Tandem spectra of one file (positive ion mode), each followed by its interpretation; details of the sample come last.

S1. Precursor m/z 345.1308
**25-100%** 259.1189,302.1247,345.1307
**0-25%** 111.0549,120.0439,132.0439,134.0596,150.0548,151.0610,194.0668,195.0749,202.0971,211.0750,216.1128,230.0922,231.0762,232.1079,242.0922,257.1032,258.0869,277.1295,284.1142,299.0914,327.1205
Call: Likely calcium adduct ion: CaC11H26N2O6Na+. Estimated probability 0.56. Eluted at 324 s.

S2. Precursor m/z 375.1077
**25-100%** 283.0963 [C17H15O4+ (loss of C2H4O4)],299.0913 [C17H15O5+ (loss of C2H4O3)],311.0912 [C18H15O5+ (loss of CH2O2 + H2O)]
**0-25%** 137.0596,163.0390 [C9H7O3+],175.0389 [C10H7O3+],177.0546,195.0801,205.0495,208.0518,211.0753 [C14H11O2+],219.0440,223.0752 [C15H11O2+],236.0468,239.0699 [C15H11O3+],240.0780 [C15H12O3+•],251.0701 [C16H11O3+],253.0496,255.1017,268.0730 [C16H12O4+•],269.0801,271.0967,279.0651 [C17H11O4+ (loss of C2H8O4)],285.0756 [C16H13O5+ (loss of C3H6O3)],296.0678,301.1069 [C17H17O5+ (loss of C2H2O3)],315.0863 [C17H15O6+ (loss of C2H4O2)],329.1018 [C18H17O6+ (loss of CH2O2)]
Call: Likely formula C19H18O8 ([M+H]+, ion C19H19O8+). Estimated probability 0.86. Eluted at 327 s.
Chance of each structure for C19H18O8 [M+H]+: 16% COc1cc(C2Oc3c(OC)cc(C(=O)C(=O)O)cc3C2CO)ccc1O (in silico) | 84% none of these

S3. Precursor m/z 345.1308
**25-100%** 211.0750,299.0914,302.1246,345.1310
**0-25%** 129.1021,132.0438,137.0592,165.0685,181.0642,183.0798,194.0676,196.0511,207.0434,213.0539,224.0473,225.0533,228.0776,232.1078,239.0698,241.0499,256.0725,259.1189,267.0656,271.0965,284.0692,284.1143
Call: Likely calcium adduct ion: CaC11H26N2O6Na+. Estimated probability 0.54. Eluted at 331 s.

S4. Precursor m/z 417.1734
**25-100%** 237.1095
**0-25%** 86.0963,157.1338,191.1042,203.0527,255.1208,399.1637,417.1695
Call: Mass differences fit C6H12O6 to 237.1095. Fragments with one fitting formula: 86.0963 C5H12N+. Eluted at 333 s.

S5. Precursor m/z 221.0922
**25-100%** 130.0649 [C9H8N+ (loss of C2H5NO3)],132.0442 [C8H6NO+ (loss of C3H7NO2)],157.0760 [C10H9N2+ (loss of CH2O2 + H2O)],158.0600 [C10H8NO+ (loss of CH5NO2)]
**0-25%** 175.0867 [C10H11N2O+ (loss of CH2O2)]
Call: [M+H]+ of C11H12N2O3; best candidate, uncertain: Oxindolylalanine, NC(CC1C(=O)Nc2ccccc21)C(=O)O. Estimated probability 0.57. Eluted at 340 s.
Chance of each structure for C11H12N2O3 [M+H]+: 57% Oxindolylalanine, NC(CC1C(=O)Nc2ccccc21)C(=O)O | 6% O=C(O)C1CC2c3ccccc3NOC2N1 | 5% O=C(O)C1CC2(O)c3ccccc3NC2N1 | 32% none of these

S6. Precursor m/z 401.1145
**25-100%** 159.0582 [C6H11N2OS+],303.1374
**0-25%** 88.0210,99.0547 [C4H7N2O+],103.0206 [C4H7OS+],124.0755 [C7H10NO+],130.0858,132.0470 [C5H10NOS+],142.0857 [C7H12NO2+],173.8990,174.0580 [C7H12NO2S+],175.0532 [C6H11N2O2S+],183.0412 [C5H12O5P+],184.0965 [C9H14NO3+],201.0690 [C8H13N2O2S+],222.9450,243.1163,261.1268 [C11H21N2O3S+],264.8150,289.7431,289.7835,289.9449,313.7709,353.3631,391.8199
Call: Composition C13H26N2O8PS+; not identified further. Class: Carboxylic acids and derivatives. Estimated probability 1.00. Eluted at 341 s.

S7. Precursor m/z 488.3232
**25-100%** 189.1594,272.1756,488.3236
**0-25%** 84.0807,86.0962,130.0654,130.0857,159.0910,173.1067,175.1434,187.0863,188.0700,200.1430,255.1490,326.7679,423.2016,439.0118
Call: Fragments with one fitting formula: 173.1067 C11H13N2+, 159.0910 C10H11N2+, 130.0857 C6H12NO2+, 86.0962 C5H12N+, 84.0807 C5H10N+. Possible markers: 159.0910 (tryptophan immonium), 86.0962 (leucine or isoleucine immonium), 84.0807 (lysine or pipecolate immonium). Tentative formulas, best first: C26H42N5O4+ (85% of fragment height). Eluted at 344 s.

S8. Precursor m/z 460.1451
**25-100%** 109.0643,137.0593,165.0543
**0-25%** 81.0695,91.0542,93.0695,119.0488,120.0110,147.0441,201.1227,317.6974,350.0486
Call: Fragments with one fitting formula: 137.0593 C8H9O2+, 109.0643 C7H9O+, 93.0695 C7H9+, 81.0695 C6H9+. Eluted at 347 s.

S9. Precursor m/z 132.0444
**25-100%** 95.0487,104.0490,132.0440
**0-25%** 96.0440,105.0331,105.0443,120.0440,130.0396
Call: Likely formula C8H5NO ([M+H]+, ion C8H6NO+). Eluted at 348 s.

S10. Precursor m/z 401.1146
**25-100%** 147.0437 [C9H7O2+]
**0-25%** 116.0706,119.0487 [C8H7O+],142.0864,159.0584 [C6H11N2OS+],187.1439 [C9H19N2O2+],201.0691,303.1375
Call: [M+H]+ of C13H25N2O8PS; best candidate, uncertain: S-acetylphosphopantotheine, CC(=O)SCCNC(=O)CCNC(=O)C(O)C(C)(C)COP(=O)(O)O. A better scan would help confirm this. Estimated probability 0.64. Eluted at 349 s.
Chance of each structure for C13H25N2O8PS [M+H]+: 64% S-acetylphosphopantotheine, CC(=O)SCCNC(=O)CCNC(=O)C(O)C(C)(C)COP(=O)(O)O | 36% none of these

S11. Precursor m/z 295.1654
**25-100%** 86.0960 [C5H12N+],136.0753 [C8H10NO+]
**0-25%** 123.0438,147.0433,157.8106,165.0542 [C9H9O3+],168.2100,182.0809 [C9H12NO3+]
Call: Tentatively H-Leu-Tyr-OH, CC(C)CC(N)C(=O)NC(Cc1ccc(O)cc1)C(=O)O or a related isomer (C15H22N2O4, [M+H]+). Class: Carboxylic acids and derivatives. Estimated probability 0.65. Eluted at 351 s.
Chance of each structure for C15H22N2O4 [M+H]+: 65% H-Leu-Tyr-OH, CC(C)CC(N)C(=O)NC(Cc1ccc(O)cc1)C(=O)O | 11% Ile-Tyr, CCC(C)C(N)C(=O)NC(Cc1ccc(O)cc1)C(=O)O | 24% none of these

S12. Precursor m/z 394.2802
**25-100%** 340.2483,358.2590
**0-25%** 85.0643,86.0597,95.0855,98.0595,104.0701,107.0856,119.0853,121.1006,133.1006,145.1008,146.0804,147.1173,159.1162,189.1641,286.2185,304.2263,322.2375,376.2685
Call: Likely formula C19H39NO7 ([M+H]+, ion C19H40NO7+). Eluted at 351 s.

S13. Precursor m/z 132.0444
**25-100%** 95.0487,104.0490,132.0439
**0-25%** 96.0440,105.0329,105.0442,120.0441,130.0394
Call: Likely formula C8H5NO ([M+H]+, ion C8H6NO+). Eluted at 352 s.

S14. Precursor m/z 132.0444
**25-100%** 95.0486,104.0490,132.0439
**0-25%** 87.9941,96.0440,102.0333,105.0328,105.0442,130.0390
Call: Likely formula C8H5NO ([M+H]+, ion C8H6NO+). Eluted at 355 s.

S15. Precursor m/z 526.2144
**25-100%** 136.0614 [C5H6N5+],202.1086 [C10H12N5+],220.1193 [C10H14N5O+]
**0-25%** 85.0282 [C4H5O2+],97.0282 [C5H5O2+],103.0384,109.0286,127.0386 [C6H7O3+],145.0492 [C6H9O4+],185.0821 [C10H9N4+],220.1438,255.8153,495.4110
Call: Ion formula probably C22H32N5O10+. Estimated probability 0.76. Eluted at 358 s.

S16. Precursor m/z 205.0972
**25-100%** 118.0646 [C8H8N+ (loss of C3H5NO2)],144.0805 [C10H10N+ (loss of CH3NO2)],146.0595 [C9H8NO+ (loss of C2H5NO)]
**0-25%** 132.0802 [C9H10N+ (loss of C2H3NO2)],142.0645 [C10H8N+ (loss of CH5NO2)],143.0726 [C10H9N+•],159.0913 [C10H11N2+ (loss of CH2O2)],170.0594 [C11H8NO+ (loss of H2O + NH3)]
Call: Likely formula C11H12N2O2 ([M+H]+, ion C11H13N2O2+). Class: Indoles and derivatives. Estimated probability 0.92. Eluted at 360 s.
Chance of each structure for C11H12N2O2 [M+H]+: 30% Tryptophan, NC(Cc1c[nH]c2ccccc12)C(=O)O | 70% none of these

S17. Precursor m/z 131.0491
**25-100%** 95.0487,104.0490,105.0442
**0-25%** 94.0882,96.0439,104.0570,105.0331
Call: Composition C9H7O+; not identified further. This ion alone may not settle the call. Eluted at 364 s.

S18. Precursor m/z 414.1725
**25-100%** 252.1201 [C11H19NNaO4+],414.1736 [precursor]
**0-25%** 167.0154,286.2286,294.1291
Call: Likely formula C17H29NO9 ([M+Na]+, ion C17H29NNaO9+). A better scan would help confirm this. Estimated probability 0.71. Eluted at 388 s.

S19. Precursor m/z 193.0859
**25-100%** 107.0487 [C7H7O+ (loss of C4H6O2)],135.0436 [C8H7O2+ (loss of C3H6O)]
**0-25%** 106.0726,134.0683
Call: Likely formula C11H12O3 ([M+H]+, ion C11H13O3+). Estimated probability 0.90. Eluted at 389 s.
Chance of each structure for C11H12O3 [M+H]+: 34% Piperonyl acetone, CC(=O)CCc1ccc2c(c1)OCO2 | 6% Helional, CC(C=O)Cc1ccc2c(c1)OCO2 | 60% none of these

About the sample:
Acquired on: Orbitrap Fusion
Preparation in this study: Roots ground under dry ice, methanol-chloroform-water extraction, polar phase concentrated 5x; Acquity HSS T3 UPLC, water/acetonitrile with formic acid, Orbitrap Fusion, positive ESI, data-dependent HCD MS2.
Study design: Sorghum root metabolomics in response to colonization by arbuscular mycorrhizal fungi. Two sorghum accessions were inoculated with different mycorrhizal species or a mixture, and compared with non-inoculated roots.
Run details: method: HSS T3 reversed-phase LC, positive ESI, Orbitrap Fusion; run type: pooled QC
Study: Sorghum Root Metabolomics
Tags: Sorghum, root, plant
Accession: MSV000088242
